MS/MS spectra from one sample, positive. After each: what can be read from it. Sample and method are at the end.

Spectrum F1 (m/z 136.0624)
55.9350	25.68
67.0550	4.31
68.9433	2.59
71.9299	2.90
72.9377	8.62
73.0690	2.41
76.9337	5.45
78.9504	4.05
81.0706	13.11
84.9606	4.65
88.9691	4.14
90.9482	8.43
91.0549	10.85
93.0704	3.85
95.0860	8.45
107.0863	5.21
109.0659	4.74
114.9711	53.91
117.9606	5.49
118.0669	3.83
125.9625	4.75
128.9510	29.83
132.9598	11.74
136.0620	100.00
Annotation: Best ion formula, uncertain: C5H6N5+. The call may need more than this one scan. Some main peaks are unassigned, so the spectrum may be mixed. RT 12 s.

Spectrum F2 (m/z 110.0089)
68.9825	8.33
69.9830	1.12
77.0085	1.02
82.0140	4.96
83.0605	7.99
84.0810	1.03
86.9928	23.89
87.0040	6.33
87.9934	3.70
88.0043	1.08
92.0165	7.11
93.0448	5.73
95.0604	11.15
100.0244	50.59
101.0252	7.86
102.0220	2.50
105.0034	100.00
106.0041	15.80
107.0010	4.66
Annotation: Reads as magnesium adduct ion (MgC3H4NO2+). RT 17 s.

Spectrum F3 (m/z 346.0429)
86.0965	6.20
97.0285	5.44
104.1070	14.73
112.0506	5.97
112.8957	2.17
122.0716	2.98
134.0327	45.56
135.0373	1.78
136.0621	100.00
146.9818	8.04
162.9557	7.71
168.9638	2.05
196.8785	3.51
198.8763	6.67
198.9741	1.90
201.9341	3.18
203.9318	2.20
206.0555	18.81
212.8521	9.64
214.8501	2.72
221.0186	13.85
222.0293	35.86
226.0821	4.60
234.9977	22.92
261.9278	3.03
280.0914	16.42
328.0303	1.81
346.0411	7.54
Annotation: Small ions: 104.1070 C5H14NO+, 86.0965 C5H12N+. RT 21 s.

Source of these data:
Sample origin: Mus musculus
Instrument: Q-Exactive
Preparation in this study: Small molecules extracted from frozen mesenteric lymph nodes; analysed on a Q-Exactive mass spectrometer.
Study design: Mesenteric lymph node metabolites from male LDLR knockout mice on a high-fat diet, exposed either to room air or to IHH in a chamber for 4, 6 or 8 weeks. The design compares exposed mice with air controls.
This injection: medium: high-fat diet; genotype: LDLR knockout; material: mesenteric lymph node; time: 6 weeks; treatment: IHH exposure in chamber; latitude and longitude as deposited: 32.84 N, 117.26 W
Data set: Mouse Mesenteric Lymph Node Metabolites
Accession: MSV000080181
